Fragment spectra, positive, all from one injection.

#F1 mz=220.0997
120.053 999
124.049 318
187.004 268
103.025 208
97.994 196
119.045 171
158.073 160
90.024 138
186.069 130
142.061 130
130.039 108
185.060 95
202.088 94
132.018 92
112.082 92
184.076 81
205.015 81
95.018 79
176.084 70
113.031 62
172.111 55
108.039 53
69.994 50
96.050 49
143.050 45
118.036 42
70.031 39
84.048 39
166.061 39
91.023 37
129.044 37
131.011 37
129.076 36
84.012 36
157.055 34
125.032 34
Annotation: No formula scored well. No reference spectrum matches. tR 41 s.

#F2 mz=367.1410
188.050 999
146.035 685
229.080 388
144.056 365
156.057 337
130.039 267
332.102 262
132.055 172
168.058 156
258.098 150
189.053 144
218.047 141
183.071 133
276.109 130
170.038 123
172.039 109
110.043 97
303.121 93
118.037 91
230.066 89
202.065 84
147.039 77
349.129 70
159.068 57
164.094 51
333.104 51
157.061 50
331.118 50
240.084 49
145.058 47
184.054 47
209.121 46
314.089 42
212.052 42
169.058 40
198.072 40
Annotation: Losses from the precursor: H2O + NH3 to 332.102. By mass alone: 132.055 C7H6N3+. No formula scored well. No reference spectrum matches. tR 48 s.

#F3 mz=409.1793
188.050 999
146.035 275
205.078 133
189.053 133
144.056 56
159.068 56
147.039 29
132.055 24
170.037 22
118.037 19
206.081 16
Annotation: No formula scored well. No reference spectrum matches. tR 53 s.

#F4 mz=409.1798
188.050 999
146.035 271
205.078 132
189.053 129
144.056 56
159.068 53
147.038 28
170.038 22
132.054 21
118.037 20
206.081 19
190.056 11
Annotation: No formula scored well. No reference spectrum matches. tR 54 s.

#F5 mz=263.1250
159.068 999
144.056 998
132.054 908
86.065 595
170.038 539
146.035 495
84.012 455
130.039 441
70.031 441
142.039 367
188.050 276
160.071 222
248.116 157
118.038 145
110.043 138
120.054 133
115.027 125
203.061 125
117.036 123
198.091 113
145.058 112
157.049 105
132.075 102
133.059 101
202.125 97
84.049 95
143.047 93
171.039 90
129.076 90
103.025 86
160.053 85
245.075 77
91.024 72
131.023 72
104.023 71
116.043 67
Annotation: By mass alone: 144.056 C8H6N3+, 130.039 C7H4N3+. No formula scored well. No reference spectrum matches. tR 65 s.

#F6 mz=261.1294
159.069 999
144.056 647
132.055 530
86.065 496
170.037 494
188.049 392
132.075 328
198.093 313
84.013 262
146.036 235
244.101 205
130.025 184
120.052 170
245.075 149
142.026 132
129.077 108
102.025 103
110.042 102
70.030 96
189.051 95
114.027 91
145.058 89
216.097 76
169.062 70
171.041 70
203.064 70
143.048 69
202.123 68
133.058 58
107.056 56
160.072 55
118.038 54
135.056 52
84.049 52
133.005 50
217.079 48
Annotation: Losses from the precursor: NH3 to 244.101. No formula scored well. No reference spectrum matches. tR 66 s.

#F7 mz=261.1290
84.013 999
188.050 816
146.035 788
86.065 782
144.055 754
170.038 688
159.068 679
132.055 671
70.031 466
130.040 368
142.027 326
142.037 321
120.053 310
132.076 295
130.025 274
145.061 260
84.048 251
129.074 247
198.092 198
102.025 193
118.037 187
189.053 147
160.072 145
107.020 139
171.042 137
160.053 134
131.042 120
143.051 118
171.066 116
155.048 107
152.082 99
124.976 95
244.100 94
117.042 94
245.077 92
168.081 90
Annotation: No formula scored well. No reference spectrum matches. tR 69 s.

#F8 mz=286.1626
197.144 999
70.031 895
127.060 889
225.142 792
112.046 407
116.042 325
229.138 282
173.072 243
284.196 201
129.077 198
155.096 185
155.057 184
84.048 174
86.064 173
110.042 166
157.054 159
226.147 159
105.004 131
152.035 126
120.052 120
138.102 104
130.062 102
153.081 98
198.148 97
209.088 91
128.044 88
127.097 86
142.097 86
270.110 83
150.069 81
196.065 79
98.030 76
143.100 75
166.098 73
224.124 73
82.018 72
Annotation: By mass alone: 142.097 C6H12N3O+, 138.102 C7H12N3+, 127.097 C5H11N4+. No formula scored well. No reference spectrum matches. tR 71 s.

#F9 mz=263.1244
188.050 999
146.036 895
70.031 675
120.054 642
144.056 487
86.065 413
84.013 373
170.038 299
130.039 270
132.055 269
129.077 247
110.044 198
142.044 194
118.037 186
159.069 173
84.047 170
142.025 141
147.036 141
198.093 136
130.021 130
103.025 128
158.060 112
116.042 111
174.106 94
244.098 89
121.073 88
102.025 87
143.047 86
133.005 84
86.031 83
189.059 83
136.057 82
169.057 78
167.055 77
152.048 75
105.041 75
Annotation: By mass alone: 144.056 C8H6N3+, 132.055 C7H6N3+, 130.039 C7H4N3+. No formula scored well. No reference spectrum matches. tR 73 s.

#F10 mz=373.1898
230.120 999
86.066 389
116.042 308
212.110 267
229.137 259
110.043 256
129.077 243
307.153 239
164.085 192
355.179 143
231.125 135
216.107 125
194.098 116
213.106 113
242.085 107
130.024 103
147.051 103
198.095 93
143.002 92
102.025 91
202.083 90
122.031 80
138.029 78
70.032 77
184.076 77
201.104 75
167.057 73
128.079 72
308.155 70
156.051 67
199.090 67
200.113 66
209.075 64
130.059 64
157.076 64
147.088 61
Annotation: Losses from the precursor: H2O to 355.179. By mass alone: 157.076 C10H9N2+. No formula scored well. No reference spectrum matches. tR 73 s.

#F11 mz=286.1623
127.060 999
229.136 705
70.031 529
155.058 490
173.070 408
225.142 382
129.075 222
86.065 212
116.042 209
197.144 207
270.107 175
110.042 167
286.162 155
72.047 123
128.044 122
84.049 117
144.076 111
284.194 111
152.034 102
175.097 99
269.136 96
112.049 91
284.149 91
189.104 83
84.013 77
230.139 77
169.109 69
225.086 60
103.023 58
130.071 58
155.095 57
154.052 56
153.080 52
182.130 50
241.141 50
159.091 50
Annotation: By mass alone: 159.091 C10H11N2+. No formula scored well. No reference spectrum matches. tR 74 s.

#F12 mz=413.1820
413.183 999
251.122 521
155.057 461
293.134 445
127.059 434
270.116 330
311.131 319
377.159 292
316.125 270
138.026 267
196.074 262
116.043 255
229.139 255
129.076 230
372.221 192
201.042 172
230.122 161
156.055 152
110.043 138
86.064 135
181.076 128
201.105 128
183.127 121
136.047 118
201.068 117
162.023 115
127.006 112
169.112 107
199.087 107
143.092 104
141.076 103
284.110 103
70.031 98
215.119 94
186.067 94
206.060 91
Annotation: Losses from the precursor: 2 H2O to 377.159. By mass alone: 156.055 C9H6N3+, 143.092 C5H11N4O+, 141.076 C5H9N4O+. No formula scored well. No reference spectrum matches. tR 75 s.

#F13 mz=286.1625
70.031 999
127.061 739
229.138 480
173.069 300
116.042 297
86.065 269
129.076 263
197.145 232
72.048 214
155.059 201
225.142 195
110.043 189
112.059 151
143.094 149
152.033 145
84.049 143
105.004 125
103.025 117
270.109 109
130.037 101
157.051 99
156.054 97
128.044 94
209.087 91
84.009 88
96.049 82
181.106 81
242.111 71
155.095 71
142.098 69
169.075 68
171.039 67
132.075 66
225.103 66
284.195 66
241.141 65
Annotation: By mass alone: 84.009 C3H2NO2+. No formula scored well. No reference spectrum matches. tR 76 s.

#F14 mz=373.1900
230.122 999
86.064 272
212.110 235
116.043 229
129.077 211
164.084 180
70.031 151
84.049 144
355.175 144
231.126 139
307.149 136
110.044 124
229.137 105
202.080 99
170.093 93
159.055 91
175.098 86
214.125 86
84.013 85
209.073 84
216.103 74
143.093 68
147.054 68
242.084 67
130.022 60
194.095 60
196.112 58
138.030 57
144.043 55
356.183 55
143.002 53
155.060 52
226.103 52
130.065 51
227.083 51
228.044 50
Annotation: By mass alone: 138.030 C5H4N3O2+, 130.065 C9H8N+. No formula scored well. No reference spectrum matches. tR 76 s.

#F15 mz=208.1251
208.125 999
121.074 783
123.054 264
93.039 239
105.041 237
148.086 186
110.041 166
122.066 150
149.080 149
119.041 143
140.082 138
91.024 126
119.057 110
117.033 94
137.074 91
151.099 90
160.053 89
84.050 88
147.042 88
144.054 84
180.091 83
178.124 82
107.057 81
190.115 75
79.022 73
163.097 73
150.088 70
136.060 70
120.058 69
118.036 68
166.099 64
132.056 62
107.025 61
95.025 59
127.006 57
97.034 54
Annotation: No formula scored well. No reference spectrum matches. tR 78 s.

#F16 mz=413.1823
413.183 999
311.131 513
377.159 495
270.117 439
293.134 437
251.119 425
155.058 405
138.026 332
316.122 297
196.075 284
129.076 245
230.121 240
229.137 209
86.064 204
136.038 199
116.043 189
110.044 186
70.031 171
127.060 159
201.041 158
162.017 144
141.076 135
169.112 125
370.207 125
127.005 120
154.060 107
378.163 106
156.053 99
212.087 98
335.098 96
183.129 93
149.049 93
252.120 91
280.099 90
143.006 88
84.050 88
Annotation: Losses from the precursor: 2 H2O to 377.159. By mass alone: 154.060 C6H8N3O2+, 141.076 C5H9N4O+. No formula scored well. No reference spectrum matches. tR 80 s.

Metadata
Organism or sample type: Clitocybe nuda
Instrument: impact HD
Sample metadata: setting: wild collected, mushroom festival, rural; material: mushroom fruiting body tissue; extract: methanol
Title: Mount Pisgah Mushrooms 2019 Samples
